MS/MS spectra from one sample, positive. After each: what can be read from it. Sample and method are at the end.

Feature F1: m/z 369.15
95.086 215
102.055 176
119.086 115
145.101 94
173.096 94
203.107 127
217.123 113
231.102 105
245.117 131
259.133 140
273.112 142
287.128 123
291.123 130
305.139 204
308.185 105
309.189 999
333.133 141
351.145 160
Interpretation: Fragments with one fitting formula: 119.086 C9H11+, 102.055 C4H8NO2+, 95.086 C7H11+. No confident formula. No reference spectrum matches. tR 5.8 min.

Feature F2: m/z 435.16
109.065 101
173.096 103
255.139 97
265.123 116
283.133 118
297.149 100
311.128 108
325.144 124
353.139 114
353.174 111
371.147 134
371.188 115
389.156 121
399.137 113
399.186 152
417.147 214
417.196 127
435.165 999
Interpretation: Likely calcium adduct ion: CaC17H33NO7S+. tR 5.8 min.

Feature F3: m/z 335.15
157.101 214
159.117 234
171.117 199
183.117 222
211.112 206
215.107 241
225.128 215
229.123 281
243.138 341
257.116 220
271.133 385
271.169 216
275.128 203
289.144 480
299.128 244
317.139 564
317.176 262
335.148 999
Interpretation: Fragments with one fitting formula: 171.117 C13H15+, 159.117 C12H15+. No confident formula. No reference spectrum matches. tR 5.8 min.

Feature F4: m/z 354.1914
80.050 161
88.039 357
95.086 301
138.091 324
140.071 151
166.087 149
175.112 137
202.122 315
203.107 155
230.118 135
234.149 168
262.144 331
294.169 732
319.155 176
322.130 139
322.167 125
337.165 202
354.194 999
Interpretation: Fragments with one fitting formula: 166.087 C9H12NO2+, 140.071 C7H10NO2+, 138.091 C8H12NO+, 95.086 C7H11+, 88.039 C3H6NO2+, 80.050 C5H6N+. No confident formula. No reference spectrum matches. tR 5.8 min.

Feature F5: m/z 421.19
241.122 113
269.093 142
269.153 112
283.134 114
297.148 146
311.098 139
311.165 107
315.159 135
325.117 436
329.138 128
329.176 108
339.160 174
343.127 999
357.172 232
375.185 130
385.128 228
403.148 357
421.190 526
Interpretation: No confident formula. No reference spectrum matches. tR 5.8 min.

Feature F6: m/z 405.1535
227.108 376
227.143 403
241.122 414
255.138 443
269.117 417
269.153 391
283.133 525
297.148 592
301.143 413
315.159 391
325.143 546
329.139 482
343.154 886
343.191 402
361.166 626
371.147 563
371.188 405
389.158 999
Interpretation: Likely calcium adduct ion: CaC15H29N2O8+. tR 5.9 min.

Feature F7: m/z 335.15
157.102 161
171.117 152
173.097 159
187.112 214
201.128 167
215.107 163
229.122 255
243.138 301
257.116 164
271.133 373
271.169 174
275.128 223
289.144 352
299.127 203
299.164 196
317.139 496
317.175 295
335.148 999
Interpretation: Fragments with one fitting formula: 171.117 C13H15+. No confident formula. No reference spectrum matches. tR 5.9 min.

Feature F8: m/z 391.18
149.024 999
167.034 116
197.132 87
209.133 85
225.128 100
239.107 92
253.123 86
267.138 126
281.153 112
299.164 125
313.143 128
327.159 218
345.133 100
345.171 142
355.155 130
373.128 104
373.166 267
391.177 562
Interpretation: No confident formula. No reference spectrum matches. tR 6.0 min.

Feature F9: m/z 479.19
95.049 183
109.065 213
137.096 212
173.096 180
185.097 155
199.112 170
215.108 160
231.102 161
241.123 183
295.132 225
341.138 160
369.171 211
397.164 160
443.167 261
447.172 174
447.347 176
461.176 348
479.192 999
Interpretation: Fragments with one fitting formula: 137.096 C9H13O+, 109.065 C7H9O+, 95.049 C6H7O+. No confident formula. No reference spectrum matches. tR 6.0 min.

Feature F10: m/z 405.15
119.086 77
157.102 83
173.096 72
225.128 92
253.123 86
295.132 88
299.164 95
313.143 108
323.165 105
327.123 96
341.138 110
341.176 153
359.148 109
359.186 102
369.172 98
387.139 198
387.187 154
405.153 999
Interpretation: Likely metal adduct ion. tR 6.0 min.

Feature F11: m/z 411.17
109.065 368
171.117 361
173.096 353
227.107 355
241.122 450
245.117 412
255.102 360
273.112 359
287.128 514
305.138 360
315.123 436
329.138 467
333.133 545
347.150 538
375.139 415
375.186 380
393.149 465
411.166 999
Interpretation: Likely calcium adduct ion: CaC16H34NO6Cl+. tR 6.0 min.

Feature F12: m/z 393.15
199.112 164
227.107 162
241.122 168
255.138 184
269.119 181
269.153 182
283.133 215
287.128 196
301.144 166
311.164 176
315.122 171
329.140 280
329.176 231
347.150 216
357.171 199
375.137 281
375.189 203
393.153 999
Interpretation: Likely calcium adduct ion: CaC15H31NO6S+. tR 6.1 min.

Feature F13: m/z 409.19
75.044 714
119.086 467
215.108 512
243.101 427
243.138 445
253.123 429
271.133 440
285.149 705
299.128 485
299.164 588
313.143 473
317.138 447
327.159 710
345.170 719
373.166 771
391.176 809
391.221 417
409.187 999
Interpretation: Likely calcium adduct ion: CaC17H36NO5Cl+. A better scan would help confirm this. tR 6.1 min.

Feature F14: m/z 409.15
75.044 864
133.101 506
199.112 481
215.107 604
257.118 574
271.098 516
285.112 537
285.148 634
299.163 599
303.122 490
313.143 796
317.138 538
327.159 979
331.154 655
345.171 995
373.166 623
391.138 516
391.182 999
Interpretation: Likely calcium adduct ion: CaC17H30O7Na+. tR 6.1 min.

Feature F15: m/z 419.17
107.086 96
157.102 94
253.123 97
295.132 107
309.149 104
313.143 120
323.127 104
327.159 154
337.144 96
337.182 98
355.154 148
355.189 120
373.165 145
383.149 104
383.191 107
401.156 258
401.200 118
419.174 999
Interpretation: Likely metal adduct ion. tR 6.1 min.

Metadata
Source given for the study: environmental samples
Instrument: Q Exactive
Material: seawater dissolved organic matter
Method: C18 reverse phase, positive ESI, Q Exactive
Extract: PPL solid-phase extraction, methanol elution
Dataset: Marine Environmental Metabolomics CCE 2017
